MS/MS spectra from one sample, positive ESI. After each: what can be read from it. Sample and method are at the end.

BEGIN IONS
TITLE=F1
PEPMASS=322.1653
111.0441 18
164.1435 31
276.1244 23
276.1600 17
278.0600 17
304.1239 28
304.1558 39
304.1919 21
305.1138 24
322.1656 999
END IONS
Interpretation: Ion formula probably C17H24NO5+. This spectrum alone may not be enough to confirm it. Confidence 0.50. Observed at 0.7 min.
Fragment ions: 111.0441 C6H7O2+ | 164.1435 C11H18N+ loss of C6H6O5 | 276.1600 C16H22NO3+ loss of CH2O2 | 322.1656 precursor

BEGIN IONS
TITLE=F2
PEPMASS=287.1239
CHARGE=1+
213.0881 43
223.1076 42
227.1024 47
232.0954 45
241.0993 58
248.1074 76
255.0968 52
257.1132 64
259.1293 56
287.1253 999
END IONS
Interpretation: The ion is C12H19N2O6+. Another ion of the same compound would help confirm this. Observed at 0.8 min.

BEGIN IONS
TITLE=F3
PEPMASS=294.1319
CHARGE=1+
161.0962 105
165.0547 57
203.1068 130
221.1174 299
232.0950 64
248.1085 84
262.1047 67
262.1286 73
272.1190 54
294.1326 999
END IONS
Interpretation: Precursor loses CH4O to 262.1047. No formula scored well. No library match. Observed at 0.8 min.

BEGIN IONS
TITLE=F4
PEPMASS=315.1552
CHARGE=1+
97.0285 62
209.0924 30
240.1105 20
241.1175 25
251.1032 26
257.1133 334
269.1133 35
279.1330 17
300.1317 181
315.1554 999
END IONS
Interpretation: Likely formula C14H22N2O6 ([M+H]+, ion C14H23N2O6+). Confidence 0.87. Observed at 1.0 min.
Fragment ions: 97.0285 C5H5O2+ | 209.0924 C10H13N2O3+ loss of C4H10O3 | 241.1175 C11H17N2O4+ loss of C3H6O2 | 251.1032 C12H15N2O4+ loss of C2H8O2 | 257.1133 C11H17N2O5+ loss of C3H6O | 269.1133 C12H17N2O5+ loss of C2H6O | 300.1317 C13H20N2O6+• | 315.1554 precursor

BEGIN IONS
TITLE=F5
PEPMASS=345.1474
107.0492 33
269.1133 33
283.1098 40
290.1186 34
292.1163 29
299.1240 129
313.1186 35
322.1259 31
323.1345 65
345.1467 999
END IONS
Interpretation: Fragments with one fitting formula: 107.0492 C7H7O+. No formula scored well. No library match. Observed at 1.0 min.

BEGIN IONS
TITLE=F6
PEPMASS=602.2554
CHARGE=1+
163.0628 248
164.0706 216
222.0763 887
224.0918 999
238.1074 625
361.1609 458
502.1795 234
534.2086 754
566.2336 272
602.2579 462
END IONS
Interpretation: Precursor loses 2 H2O to 566.2336. Candidate ion formulas, none certain: C26H40N3O13+ (93% of fragment height). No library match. Observed at 2.3 min.

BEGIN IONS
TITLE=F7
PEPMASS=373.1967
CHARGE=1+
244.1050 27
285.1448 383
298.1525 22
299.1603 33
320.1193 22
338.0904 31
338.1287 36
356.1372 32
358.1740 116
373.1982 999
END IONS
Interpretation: Likely formula C17H28N2O7 ([M+H]+, ion C17H29N2O7+). Likely class: Carboxylic acids and derivatives. Confidence 0.90. Observed at 2.5 min.
Fragment ions: 285.1448 C13H21N2O5+ loss of C4H8O2 | 299.1603 C14H23N2O5+ loss of C3H6O2 | 358.1740 C16H26N2O7+• | 373.1982 precursor

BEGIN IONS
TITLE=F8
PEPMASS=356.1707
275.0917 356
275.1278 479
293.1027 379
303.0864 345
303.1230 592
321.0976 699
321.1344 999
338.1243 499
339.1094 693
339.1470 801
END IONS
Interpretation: The ion is C17H26NO7+. Confidence 1.00. Observed at 3.4 min.
Fragment ions: 275.0917 C15H15O5+ loss of C2H11NO2 | 275.1278 C16H19O4+ loss of CH7NO3 | 293.1027 C15H17O6+ loss of C2H9NO | 303.1230 C17H19O5+ loss of 2 H2O + NH3

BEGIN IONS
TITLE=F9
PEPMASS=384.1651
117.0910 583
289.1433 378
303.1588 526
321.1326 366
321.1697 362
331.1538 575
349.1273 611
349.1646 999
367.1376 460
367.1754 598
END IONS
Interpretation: Likely formula C18H22O8 ([M+NH4]+, ion C18H26NO8+). Confidence 0.98. Observed at 6.1 min.
Fragment ions: 117.0910 C6H13O2+ | 289.1433 C17H21O4+ loss of CH5NO4 | 321.1326 C17H21O6+ loss of CH5NO2 | 349.1273 C18H21O7+ loss of H2O + NH3

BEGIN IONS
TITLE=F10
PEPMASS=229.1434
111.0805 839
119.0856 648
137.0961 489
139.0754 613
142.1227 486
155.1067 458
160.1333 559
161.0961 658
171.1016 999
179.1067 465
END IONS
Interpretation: Likely formula C12H20O4 ([M+H]+, ion C12H21O4+). Confidence 0.89. Observed at 6.3 min.
Fragment ions: 111.0805 C7H11O+ loss of C5H10O3 | 119.0856 C9H11+ loss of C3H10O4 | 137.0961 C9H13O+ loss of C3H8O3 | 139.0754 C8H11O2+ loss of C4H10O2 | 155.1067 C9H15O2+ loss of C3H6O2 | 161.0961 C11H13O+ loss of CH8O3 | 171.1016 C9H15O3+ loss of C3H6O | 179.1067 C11H15O2+ loss of CH6O2

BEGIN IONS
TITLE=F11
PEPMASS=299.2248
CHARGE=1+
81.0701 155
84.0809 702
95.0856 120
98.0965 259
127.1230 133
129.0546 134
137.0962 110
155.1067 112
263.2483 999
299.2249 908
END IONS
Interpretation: Precursor loses HCl to 263.2483. Fragments with one fitting formula: 127.1230 C7H15N2+, 98.0965 C6H12N+, 95.0856 C7H11+, 84.0809 C5H10N+, 81.0701 C6H9+. Possible markers: 84.0809 (lysine or pipecolate immonium). Candidate ion formulas, none certain: C17H32ClN2+ (57% of fragment height). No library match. Observed at 6.4 min.

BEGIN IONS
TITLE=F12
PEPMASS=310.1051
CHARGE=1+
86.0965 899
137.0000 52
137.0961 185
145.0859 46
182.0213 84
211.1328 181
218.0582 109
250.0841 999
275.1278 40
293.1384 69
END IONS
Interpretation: Precursor loses C2H4O2 to 250.0841. Fragments with one fitting formula: 137.0961 C9H13O+, 86.0965 C5H12N+. Possible markers: 86.0965 (leucine or isoleucine immonium). Candidate ion formulas, none certain: C16H17NNaO4+ (77% of fragment height); C11H21NO7P+ (77% of fragment height). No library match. Observed at 6.7 min.

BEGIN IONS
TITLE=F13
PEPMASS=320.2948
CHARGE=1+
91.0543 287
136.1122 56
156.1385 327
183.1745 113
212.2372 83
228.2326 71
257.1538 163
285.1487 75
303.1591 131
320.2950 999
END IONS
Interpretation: Ion formula probably C21H38NO+. Confidence 0.59. Observed at 7.9 min.
Fragment ions: 91.0543 C7H7+ | 136.1122 C9H14N+ loss of C12H24O | 156.1385 C9H18NO+ loss of C12H20 | 183.1745 C12H23O+ loss of C9H15N | 212.2372 C14H30N+ loss of C7H8O | 228.2326 C14H30NO+ loss of C7H8 | 320.2950 precursor

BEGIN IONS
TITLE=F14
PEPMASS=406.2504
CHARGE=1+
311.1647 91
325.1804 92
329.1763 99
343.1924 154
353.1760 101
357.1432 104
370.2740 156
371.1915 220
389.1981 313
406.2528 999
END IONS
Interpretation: Precursor loses HCl to 370.2740. No formula scored well. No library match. Observed at 8.1 min.

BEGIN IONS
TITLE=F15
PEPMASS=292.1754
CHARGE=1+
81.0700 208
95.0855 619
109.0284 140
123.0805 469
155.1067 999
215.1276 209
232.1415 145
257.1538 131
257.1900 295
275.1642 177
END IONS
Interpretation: Ion formula probably C13H26NO6+. Confidence 0.70. Observed at 9.2 min.
Fragment ions: 81.0700 C6H9+ | 95.0855 C7H11+ loss of C6H15NO6 | 109.0284 C6H5O2+ loss of C7H21NO4 | 123.0805 C8H11O+ loss of C5H15NO5 | 155.1067 C9H15O2+ loss of C4H11NO4 | 215.1276 C11H19O4+ loss of C2H7NO2

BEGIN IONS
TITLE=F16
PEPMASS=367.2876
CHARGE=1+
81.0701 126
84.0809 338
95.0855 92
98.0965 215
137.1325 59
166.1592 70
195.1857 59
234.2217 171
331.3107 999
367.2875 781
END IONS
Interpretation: Precursor loses HCl to 331.3107. Fragments with one fitting formula: 166.1592 C11H20N+, 137.1325 C10H17+, 98.0965 C6H12N+, 95.0855 C7H11+, 84.0809 C5H10N+, 81.0701 C6H9+. Possible markers: 84.0809 (lysine or pipecolate immonium). No formula scored well. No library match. Observed at 9.4 min.

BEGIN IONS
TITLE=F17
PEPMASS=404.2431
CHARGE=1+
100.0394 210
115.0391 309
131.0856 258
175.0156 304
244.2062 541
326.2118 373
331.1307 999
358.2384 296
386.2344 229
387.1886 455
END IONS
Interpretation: Likely formula C23H33NO5 ([M+H]+, ion C23H34NO5+). Confidence 0.93. Observed at 9.5 min.
Fragment ions: 100.0394 C4H6NO2+ | 115.0391 C5H7O3+ | 131.0856 C10H11+ | 244.2062 C17H26N+ loss of C6H8O5 | 326.2118 C21H28NO2+ loss of C2H6O3 | 358.2384 C22H32NO3+ loss of CH2O2

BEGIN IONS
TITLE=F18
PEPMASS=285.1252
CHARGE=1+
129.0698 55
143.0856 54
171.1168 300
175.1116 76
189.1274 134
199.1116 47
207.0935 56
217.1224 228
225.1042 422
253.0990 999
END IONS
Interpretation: Ion formula probably C15H22ClO3+. Confidence 0.64. Observed at 9.5 min.
Fragment ions: 129.0698 C10H9+ loss of C5H13ClO3 | 143.0856 C11H11+ loss of C4H11ClO3 | 171.1168 C13H15+ loss of C2H7ClO3 | 175.1116 C12H15O+ loss of C3H7ClO2 | 189.1274 C13H17O+ loss of C2H5ClO2 | 199.1116 C14H15O+ loss of CH7ClO2 | 207.0935 C13H16Cl+ loss of C2H6O3 | 217.1224 C14H17O2+ loss of CH5ClO | 225.1042 C13H18ClO+ loss of C2H4O2 | 253.0990 C14H18ClO2+ loss of CH4O

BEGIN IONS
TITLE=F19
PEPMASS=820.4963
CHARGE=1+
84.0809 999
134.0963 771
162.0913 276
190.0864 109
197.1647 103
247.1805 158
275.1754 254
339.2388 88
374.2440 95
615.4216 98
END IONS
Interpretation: Ion formula probably C44H66N7O8+. Confidence 0.53. Observed at 9.6 min.
Fragment ions: 84.0809 C5H10N+ | 134.0963 C9H12N+ | 162.0913 C10H12NO+ | 190.0864 C11H12NO2+ | 197.1647 C11H21N2O+ | 247.1805 C15H23N2O+ | 275.1754 C16H23N2O2+ | 374.2440 C21H32N3O3+ | 615.4216 C33H55N6O5+

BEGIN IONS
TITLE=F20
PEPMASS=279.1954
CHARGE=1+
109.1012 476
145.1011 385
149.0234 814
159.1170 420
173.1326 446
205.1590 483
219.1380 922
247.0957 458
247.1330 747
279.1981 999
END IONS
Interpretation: Fragments with one fitting formula: 173.1326 C13H17+, 159.1170 C12H15+, 145.1011 C11H13+, 109.1012 C8H13+. No formula scored well. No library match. Observed at 9.7 min.

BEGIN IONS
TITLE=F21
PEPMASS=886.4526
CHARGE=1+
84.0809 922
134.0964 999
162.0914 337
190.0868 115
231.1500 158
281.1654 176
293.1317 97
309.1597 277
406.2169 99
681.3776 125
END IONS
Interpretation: Fragments with one fitting formula: 134.0964 C9H12N+, 84.0809 C5H10N+. Possible markers: 84.0809 (lysine or pipecolate immonium). No formula scored well. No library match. Observed at 9.7 min.

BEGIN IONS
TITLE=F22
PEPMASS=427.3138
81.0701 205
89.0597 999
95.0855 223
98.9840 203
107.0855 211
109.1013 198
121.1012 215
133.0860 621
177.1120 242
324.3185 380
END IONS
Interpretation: Fragments with one fitting formula: 133.0860 C6H13O3+, 121.1012 C9H13+, 109.1013 C8H13+, 107.0855 C8H11+, 95.0855 C7H11+, 89.0597 C4H9O2+, 81.0701 C6H9+. Possible markers: 133.0860 (polyethylene glycol unit), 89.0597 (polyethylene glycol unit). No formula scored well. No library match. Observed at 10.1 min.

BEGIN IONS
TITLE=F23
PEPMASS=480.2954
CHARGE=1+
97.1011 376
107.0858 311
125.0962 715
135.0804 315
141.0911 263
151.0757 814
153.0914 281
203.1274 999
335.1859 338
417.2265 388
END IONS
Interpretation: Likely formula C26H38O7 ([M+NH4]+, ion C26H42NO7+). Confidence 0.85. Observed at 10.7 min.
Fragment ions: 97.1011 C7H13+ | 107.0858 C8H11+ | 125.0962 C8H13O+ | 135.0804 C9H11O+ | 141.0911 C8H13O2+ | 151.0757 C9H11O2+ | 153.0914 C9H13O2+ | 203.1274 C10H19O4+ | 335.1859 C19H27O5+ loss of C7H15NO2 | 417.2265 C24H33O6+ loss of C2H9NO

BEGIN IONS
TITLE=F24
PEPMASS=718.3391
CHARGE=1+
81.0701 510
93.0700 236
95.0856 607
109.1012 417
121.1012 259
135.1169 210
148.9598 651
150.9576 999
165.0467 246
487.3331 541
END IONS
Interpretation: Fragments with one fitting formula: 135.1169 C10H15+, 121.1012 C9H13+, 109.1012 C8H13+, 95.0856 C7H11+, 93.0700 C7H9+, 81.0701 C6H9+. No formula scored well. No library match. Observed at 12.7 min.

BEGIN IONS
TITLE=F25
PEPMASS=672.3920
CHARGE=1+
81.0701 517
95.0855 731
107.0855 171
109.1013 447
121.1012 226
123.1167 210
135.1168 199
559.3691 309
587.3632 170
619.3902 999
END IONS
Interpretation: Fragments with one fitting formula: 135.1168 C10H15+, 123.1167 C9H15+, 121.1012 C9H13+, 109.1013 C8H13+, 107.0855 C8H11+, 95.0855 C7H11+, 81.0701 C6H9+. No formula scored well. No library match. Observed at 12.8 min.

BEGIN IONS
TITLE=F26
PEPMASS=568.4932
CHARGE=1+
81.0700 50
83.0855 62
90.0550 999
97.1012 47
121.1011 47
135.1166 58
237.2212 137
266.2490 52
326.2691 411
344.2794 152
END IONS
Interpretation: Likely formula C34H65NO5 ([M+H]+, ion C34H66NO5+). Likely class: Carboxylic acids and derivatives. Confidence 1.00. Observed at 12.9 min.
Candidates for C34H65NO5 [M+H]+, with the chance of each: 8% COC(=O)CNC(=O)CC(CCCCCCCCCCC(C)C)OC(=O)CCCCCCCCCCCC(C)C (in silico) | 7% CCCCCCCCCCCCCC(CC(=O)NCC(=O)OC)OC(=O)CCCCCCCCCCCC(C)C (in silico) | 85% not listed
Fragment ions: 81.0700 C6H9+ | 83.0855 C6H11+ | 90.0550 C3H8NO2+ | 97.1012 C7H13+ | 121.1011 C9H13+ | 135.1166 C10H15+ | 237.2212 C16H29O+ | 326.2691 C19H36NO3+ | 344.2794 C19H38NO4+

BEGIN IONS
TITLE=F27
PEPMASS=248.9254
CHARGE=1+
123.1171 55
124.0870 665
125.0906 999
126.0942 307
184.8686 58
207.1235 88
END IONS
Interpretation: No formula scored well. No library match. Observed at 13.0 min.

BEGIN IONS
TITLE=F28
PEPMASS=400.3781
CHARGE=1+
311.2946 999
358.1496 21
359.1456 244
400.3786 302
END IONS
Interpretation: Likely formula C24H50NO3 ([M]+, ion C24H50NO3+). Confidence 0.81. Observed at 13.0 min.
Candidates for C24H50NO3 [M]+, with the chance of each: 49% 2-hydroxyethyl-dimethyl-(2-octadecanoyloxyethyl)azanium, CCCCCCCCCCCCCCCCCC(=O)OCC[N+](C)(C)CCO | 51% not listed
Fragment ions: 311.2946 C20H39O2+ loss of C4H11NO | 400.3786 precursor

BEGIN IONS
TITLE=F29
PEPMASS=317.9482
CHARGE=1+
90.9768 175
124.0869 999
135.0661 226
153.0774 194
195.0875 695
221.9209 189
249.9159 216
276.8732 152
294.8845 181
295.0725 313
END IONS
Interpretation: No formula scored well. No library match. Observed at 13.0 min.

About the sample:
Source given for the study: Ocean Environmental Samples
Acquired on: Q Exactive
Run details: method: Q Exactive LC-MS
Data set: 220420 PlumesBlooms EnvMetabOrbi
MassIVE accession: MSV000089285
